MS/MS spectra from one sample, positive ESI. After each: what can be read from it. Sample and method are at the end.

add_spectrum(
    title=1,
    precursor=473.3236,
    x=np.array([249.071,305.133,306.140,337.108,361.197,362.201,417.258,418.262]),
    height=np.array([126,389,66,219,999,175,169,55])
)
C29H46O3P+; most likely C29H45O3P as [M+H]+. No structure assigned. Some main peaks are unassigned, so the spectrum may be mixed. Observed at 558 s.

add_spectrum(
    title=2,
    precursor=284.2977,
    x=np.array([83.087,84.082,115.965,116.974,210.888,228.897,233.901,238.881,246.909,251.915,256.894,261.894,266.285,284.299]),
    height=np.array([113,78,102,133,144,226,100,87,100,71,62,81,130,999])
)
Losses from the precursor: H2O to 266.285. Small ions: 84.082 C5H10N+. Observed at 559 s.

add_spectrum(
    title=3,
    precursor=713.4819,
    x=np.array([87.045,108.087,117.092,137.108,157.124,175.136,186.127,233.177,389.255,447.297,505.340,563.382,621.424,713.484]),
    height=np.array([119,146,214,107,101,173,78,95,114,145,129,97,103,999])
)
Small ions: 137.108 C8H13N2+, 87.045 C4H7O2+. Observed at 562 s.

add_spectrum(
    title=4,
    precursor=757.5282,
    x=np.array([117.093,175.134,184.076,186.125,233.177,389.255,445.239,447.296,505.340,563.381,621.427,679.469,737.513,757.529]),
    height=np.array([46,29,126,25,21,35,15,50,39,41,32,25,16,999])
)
Best ion formula, uncertain: C42H75N2NaO6P+. Another ion of the same compound would help confirm this. (p = 0.87). Observed at 563 s.
Assigned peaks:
184.076: C12H10NO+
445.239: C19H39N2NaO6P+
757.529: precursor

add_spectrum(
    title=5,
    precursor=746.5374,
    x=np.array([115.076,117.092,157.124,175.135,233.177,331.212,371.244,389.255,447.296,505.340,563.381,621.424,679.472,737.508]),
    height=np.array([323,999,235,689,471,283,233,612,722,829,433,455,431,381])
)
Small ions: 157.124 C9H17O2+. Ranked ion formulas (unconfirmed): C40H76NO11+ 0.13. Observed at 563 s.

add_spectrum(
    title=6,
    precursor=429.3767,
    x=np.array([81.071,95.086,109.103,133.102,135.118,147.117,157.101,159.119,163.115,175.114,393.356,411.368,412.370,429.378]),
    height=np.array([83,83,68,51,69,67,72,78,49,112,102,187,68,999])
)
Losses from the precursor: H2O to 411.368, 2 H2O to 393.356. Small ions: 135.118 C10H15+, 95.086 C7H11+, 81.071 C6H9+. Observed at 565 s.

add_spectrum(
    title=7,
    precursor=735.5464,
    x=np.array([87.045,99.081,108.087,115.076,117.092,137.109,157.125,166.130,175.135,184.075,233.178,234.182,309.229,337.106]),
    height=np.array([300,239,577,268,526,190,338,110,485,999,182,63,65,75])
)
Best ion formula, uncertain: C42H76N2O6P+. This scan alone may not settle the call. (p = 0.86). Observed at 565 s.
Assigned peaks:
87.045: C4H7O2+
99.081: C6H11O+
115.076: C6H11O2+
117.092: C6H13O2+
184.075: C12H10NO+

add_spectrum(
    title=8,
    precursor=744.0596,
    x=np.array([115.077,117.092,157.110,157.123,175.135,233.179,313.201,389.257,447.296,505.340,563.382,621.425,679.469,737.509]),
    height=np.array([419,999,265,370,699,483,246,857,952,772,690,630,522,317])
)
Small ions: 117.092 C6H13O2+, 115.077 C6H11O2+. Observed at 566 s.

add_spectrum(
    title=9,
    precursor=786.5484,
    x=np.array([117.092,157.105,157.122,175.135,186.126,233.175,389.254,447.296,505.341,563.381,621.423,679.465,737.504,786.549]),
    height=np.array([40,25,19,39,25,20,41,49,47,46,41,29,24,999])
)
Not annotated. Observed at 574 s.

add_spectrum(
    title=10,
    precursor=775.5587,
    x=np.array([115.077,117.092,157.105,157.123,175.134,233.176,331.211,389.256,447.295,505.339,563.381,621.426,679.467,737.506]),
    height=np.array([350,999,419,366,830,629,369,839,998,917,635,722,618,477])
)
Small ions: 117.092 C6H13O2+. Observed at 575 s.

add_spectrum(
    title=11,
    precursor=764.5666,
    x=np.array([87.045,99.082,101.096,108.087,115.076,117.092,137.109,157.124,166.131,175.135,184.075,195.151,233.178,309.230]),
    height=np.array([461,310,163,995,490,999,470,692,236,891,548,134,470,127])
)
Small ions: 99.082 C6H11O+, 87.045 C4H7O2+. Observed at 576 s.

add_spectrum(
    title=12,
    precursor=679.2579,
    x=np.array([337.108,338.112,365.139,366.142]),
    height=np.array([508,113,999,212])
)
Ranked ion formulas (unconfirmed): C33H43O15+ 0.46. Observed at 581 s.

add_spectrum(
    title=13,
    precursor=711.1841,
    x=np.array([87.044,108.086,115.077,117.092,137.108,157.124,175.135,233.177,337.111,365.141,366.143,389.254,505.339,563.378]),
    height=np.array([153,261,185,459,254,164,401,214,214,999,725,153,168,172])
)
Small ions: 157.124 C9H17O2+, 137.108 C8H13N2+, 117.092 C6H13O2+, 115.077 C6H11O2+, 87.044 C4H7O2+. Observed at 582 s.

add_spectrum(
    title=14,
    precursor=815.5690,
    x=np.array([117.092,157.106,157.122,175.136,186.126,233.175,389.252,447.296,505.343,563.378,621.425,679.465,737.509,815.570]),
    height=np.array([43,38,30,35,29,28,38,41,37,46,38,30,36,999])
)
Small ions: 117.092 C6H13O2+. Observed at 586 s.

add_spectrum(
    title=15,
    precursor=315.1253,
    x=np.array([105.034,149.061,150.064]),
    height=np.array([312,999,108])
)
Likely Diethylene glycol dibenzoate, O=C(OCCOCCOC(=O)c1ccccc1)c1ccccc1 or a close isomer (C18H18O5, [M+H]+). (p = 0.89). Observed at 588 s.
Chance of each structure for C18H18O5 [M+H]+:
45% Diethylene glycol dibenzoate, O=C(OCCOCCOC(=O)c1ccccc1)c1ccccc1
55% not listed
Assigned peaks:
105.034: C7H5O+
149.061: C9H9O2+ (loss of C9H10O3)

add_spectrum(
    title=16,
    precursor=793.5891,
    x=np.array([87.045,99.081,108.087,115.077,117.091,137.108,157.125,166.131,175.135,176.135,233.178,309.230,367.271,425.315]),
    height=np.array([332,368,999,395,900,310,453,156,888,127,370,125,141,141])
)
Small ions: 137.108 C8H13N2+, 115.077 C6H11O2+, 87.045 C4H7O2+. Observed at 589 s.

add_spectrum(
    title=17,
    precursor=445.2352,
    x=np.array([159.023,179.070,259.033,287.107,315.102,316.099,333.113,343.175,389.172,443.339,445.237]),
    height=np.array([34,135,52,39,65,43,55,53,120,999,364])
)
Best ion formula, uncertain: C20H39NaO7P+. This scan alone may not settle the call. Some main peaks are unassigned, so the spectrum may be mixed. Observed at 593 s.

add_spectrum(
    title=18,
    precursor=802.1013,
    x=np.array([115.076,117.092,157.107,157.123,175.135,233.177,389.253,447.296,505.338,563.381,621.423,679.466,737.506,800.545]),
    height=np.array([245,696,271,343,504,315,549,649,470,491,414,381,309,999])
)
Small ions: 157.123 C9H17O2+. Observed at 593 s.

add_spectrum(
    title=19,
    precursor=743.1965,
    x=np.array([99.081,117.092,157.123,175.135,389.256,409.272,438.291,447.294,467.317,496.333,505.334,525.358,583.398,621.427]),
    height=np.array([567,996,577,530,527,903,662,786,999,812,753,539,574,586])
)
Small ions: 157.123 C9H17O2+, 117.092 C6H13O2+. Observed at 597 s.

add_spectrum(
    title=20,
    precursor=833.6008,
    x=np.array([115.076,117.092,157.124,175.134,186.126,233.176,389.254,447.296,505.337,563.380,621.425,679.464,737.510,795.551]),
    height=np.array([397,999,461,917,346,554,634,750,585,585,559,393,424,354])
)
Small ions: 117.092 C6H13O2+. Observed at 602 s.

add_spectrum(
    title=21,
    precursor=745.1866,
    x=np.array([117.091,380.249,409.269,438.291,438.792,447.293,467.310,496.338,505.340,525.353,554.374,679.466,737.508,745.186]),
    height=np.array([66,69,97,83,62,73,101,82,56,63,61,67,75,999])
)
Unknown. Observed at 604 s.

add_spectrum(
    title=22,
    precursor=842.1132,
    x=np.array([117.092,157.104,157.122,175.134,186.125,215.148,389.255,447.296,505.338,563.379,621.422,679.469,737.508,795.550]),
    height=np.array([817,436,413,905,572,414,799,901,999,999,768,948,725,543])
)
Small ions: 117.092 C6H13O2+. Observed at 604 s.

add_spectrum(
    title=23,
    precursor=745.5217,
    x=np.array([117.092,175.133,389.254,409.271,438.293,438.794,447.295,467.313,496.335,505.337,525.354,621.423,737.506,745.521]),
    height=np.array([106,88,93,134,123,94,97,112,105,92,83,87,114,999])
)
Not annotated. Observed at 608 s.

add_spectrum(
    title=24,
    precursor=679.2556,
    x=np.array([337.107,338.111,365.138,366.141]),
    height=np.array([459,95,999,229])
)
Ranked ion formulas (unconfirmed): C31H44NaO15+ 0.11. Observed at 614 s.

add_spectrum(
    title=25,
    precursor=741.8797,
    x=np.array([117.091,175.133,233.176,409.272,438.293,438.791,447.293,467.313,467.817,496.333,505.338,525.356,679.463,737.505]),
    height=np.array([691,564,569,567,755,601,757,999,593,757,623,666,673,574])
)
No annotation. Observed at 622 s.

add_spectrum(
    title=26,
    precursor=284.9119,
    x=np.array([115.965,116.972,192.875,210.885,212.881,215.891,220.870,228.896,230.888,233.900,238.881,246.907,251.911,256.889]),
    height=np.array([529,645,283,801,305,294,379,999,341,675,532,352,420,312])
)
Likely inorganic or metal-containing ion. (p = 0.80). Observed at 625 s.

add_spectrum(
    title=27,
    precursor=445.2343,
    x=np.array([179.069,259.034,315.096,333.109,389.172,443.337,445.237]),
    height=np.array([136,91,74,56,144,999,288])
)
Best ion formula, uncertain: C20H39NaO7P+. This scan alone may not settle the call. Some main peaks are unassigned, so the spectrum may be mixed. Observed at 625 s.

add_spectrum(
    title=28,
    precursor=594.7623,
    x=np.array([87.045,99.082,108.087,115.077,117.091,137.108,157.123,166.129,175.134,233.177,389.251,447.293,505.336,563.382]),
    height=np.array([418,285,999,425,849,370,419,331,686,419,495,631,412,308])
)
Small ions: 137.108 C8H13N2+, 99.082 C6H11O+, 87.045 C4H7O2+. Observed at 628 s.

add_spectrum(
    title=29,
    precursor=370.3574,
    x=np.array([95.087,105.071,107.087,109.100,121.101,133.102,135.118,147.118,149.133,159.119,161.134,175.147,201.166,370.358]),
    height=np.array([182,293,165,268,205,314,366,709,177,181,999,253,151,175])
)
Best ion formula, uncertain: C27H45+. What was isolated is the M+1 isotope of that ion. (p = 0.64). Observed at 628 s.

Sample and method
Organism or sample type: Homo sapiens
MS platform: maXis
Preparation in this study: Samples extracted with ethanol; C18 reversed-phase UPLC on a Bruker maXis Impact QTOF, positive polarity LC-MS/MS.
Run details: method: C18 RP-UPLC maXis Impact positive mode; clinical group: healthy late preterm infant; material: feces
